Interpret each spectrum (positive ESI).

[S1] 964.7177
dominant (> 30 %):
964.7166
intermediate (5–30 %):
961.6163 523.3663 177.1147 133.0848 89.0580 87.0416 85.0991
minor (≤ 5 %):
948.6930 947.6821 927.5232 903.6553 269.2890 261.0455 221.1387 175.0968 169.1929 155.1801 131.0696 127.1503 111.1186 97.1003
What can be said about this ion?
By mass alone: 155.1801 C11H23+. Observed at 452 s.

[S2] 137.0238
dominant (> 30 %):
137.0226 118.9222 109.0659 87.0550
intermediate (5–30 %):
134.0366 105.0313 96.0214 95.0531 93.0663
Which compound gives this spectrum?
Tentative composition C7H5O3+. Another ion of the same compound would help confirm this. Observed at 35 s.

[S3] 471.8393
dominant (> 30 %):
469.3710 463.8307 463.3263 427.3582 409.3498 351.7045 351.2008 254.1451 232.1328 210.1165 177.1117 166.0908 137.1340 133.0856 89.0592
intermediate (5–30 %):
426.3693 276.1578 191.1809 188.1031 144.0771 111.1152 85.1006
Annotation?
By mass alone: 89.0592 C4H9O2+, 85.1006 C6H13+. Possible markers: 89.0592 (polyethylene glycol unit). Observed at 453 s.

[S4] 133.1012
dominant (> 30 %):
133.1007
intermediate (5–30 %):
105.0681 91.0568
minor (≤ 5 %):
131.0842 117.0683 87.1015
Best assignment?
Ion formula C10H13+; adduct and structure open. Observed at 170 s.

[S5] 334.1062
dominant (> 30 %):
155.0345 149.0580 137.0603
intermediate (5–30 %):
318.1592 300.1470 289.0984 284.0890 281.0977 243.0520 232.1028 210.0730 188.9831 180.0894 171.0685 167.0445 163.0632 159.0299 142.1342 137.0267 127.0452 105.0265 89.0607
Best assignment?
By mass alone: 155.0345 C7H7O4+, 137.0603 C8H9O2+. Observed at 35 s.

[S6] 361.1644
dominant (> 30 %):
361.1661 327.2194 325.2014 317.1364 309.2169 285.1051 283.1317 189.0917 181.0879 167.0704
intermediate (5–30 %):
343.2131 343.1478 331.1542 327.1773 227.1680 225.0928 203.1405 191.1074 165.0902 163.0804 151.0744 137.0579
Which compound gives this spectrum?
Ion formula C20H25O6+; adduct and structure open. Some main peaks are unassigned, so the spectrum may be mixed. Observed at 192 s.

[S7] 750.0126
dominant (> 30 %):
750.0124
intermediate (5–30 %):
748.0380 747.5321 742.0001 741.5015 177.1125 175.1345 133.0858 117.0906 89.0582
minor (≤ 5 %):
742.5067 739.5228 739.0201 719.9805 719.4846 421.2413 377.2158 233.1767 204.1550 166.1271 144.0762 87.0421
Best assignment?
By mass alone: 144.0762 C5H10N3O2+, 133.0858 C6H13O3+. Possible markers: 133.0858 (polyethylene glycol unit). Observed at 474 s.

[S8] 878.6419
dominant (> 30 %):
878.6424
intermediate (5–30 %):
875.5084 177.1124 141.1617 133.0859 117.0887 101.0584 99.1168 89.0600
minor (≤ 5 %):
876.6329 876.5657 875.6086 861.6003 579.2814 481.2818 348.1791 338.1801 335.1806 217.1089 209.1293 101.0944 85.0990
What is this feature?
By mass alone: 133.0859 C6H13O3+, 99.1168 C7H15+, 89.0600 C4H9O2+. Possible markers: 133.0859 (polyethylene glycol unit), 89.0600 (polyethylene glycol unit). Observed at 394 s.

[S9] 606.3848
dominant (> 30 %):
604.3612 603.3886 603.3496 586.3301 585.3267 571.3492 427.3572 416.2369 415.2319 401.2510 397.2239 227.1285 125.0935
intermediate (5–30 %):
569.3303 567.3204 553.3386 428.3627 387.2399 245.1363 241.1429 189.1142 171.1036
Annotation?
Neutral losses: H2O + NH3 to 571.3492. Observed at 310 s.

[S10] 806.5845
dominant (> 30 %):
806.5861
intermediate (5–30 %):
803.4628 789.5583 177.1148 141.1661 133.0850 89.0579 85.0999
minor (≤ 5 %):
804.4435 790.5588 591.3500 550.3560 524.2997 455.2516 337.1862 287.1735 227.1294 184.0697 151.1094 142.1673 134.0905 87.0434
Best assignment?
Neutral losses: NH3 to 789.5583. By mass alone: 87.0434 C4H7O2+. Observed at 360 s.

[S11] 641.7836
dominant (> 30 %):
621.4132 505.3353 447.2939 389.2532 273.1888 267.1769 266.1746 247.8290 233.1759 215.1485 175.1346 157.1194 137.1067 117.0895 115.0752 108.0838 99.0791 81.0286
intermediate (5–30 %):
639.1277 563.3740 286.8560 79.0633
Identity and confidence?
By mass alone: 137.1067 C8H13N2+, 115.0752 C6H11O2+. Observed at 546 s.

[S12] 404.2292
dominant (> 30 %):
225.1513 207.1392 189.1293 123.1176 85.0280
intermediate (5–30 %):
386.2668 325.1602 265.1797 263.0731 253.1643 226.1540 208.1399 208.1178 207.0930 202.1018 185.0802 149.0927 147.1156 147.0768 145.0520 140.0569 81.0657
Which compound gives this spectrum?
By mass alone: 147.0768 C5H11N2O3+, 85.0280 C4H5O2+. Observed at 126 s.

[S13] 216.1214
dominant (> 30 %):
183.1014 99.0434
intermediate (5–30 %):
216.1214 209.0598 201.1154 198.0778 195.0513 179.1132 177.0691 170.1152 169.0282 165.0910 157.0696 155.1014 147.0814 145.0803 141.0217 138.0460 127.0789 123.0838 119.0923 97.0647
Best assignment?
By mass alone: 97.0647 C6H9O+. Observed at 88 s.

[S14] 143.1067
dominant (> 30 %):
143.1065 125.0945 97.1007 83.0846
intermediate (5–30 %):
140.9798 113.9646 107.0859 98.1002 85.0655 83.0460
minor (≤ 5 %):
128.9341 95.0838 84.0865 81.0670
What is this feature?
Ion formula C8H15O2+; adduct and structure open. Another ion of the same compound would help confirm this. Estimated probability 0.98. Observed at 189 s.
Peaks: 143.1065 C8H15O2+ precursor; 107.0859 C8H11+ (2 H2O lost); 97.1007 C7H13+ (CH2O2 lost); 85.0655 C5H9O+ (C3H6O lost); 83.0846 C6H11+ (C2H4O2 lost)

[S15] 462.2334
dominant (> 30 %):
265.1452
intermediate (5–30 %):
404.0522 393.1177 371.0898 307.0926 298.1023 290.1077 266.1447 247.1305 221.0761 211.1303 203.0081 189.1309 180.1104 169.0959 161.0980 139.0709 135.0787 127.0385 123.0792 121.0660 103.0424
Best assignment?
Tentative composition C21H36NO10+. This scan alone may not settle the call. Estimated probability 0.81. Observed at 101 s.
Peaks: 290.1077 C8H20NO10+; 265.1452 C18H19NO+•; 127.0385 C6H7O3+

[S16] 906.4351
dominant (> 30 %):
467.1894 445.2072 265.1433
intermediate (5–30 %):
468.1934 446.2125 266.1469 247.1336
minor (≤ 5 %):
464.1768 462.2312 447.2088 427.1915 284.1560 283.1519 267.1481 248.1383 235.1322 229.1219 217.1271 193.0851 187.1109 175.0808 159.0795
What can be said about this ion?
Likely dihydrophaseic acid 4-O-glucoside, CC(C=CC1(O)C2(C)COC1(C)CC(OC1OC(CO)C(O)C(O)C1O)C2)=CC(=O)O or a close isomer (C21H32O10, [2M+NH4]+). Another ion of the same compound would help confirm this. Estimated probability 0.74. Observed at 140 s.
Peaks: 467.1894 C23H31O10+; 445.2072 C21H33O10+; 265.1433 C15H21O4+; 247.1336 C15H19O3+; 193.0851 C11H13O3+

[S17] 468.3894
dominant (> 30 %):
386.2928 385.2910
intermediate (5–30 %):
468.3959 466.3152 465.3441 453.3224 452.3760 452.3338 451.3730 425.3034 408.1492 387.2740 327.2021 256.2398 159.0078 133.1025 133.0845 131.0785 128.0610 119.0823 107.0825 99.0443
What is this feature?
By mass alone: 99.0443 C5H7O2+. Observed at 336 s.

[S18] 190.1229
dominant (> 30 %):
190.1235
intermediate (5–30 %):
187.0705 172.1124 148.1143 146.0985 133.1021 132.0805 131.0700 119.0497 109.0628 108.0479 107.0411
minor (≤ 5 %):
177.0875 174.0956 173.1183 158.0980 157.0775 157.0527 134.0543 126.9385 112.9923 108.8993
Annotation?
C12H16NO+; most likely C12H15NO as [M+H]+. No structure assigned. Observed at 253 s.

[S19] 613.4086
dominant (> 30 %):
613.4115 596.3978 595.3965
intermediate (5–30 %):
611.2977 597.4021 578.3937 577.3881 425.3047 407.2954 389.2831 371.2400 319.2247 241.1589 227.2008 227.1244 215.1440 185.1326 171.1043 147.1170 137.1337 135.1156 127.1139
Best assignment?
Neutral losses: H2O to 595.3965, 2 H2O to 577.3881. By mass alone: 147.1170 C11H15+. Observed at 367 s.

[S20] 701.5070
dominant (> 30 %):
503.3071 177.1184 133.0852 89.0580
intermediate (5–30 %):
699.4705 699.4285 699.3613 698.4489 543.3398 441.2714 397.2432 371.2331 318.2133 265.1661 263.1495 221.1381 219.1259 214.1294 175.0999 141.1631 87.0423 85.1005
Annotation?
C35H73O13+; most likely C35H72O13 as [M+H]+. No structure assigned. Likely class: Organooxygen compounds. This scan alone may not settle the call. Estimated probability 0.82. Observed at 361 s.
Peaks: 543.3398 C25H51O12+; 503.3071 C22H47O12+; 397.2432 C18H37O9+; 263.1495 C12H23O6+; 221.1381 C10H21O5+; 141.1631 C10H21+; 133.0852 C6H13O3+; 85.1005 C6H13+

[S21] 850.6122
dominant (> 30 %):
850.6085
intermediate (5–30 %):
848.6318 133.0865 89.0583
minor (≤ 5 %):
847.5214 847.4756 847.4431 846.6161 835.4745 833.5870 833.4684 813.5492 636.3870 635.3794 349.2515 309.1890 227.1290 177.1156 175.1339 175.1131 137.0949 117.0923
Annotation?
Neutral losses: NH3 to 833.5870. By mass alone: 133.0865 C6H13O3+. Possible markers: 133.0865 (polyethylene glycol unit). Observed at 359 s.

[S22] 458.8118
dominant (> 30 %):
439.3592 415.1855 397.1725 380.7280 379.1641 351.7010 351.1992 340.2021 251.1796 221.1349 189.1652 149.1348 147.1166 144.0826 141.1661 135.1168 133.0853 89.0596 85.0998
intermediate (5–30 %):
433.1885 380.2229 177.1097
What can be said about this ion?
By mass alone: 147.1166 C11H15+, 135.1168 C10H15+, 89.0596 C4H9O2+. Possible markers: 89.0596 (polyethylene glycol unit). Observed at 360 s.
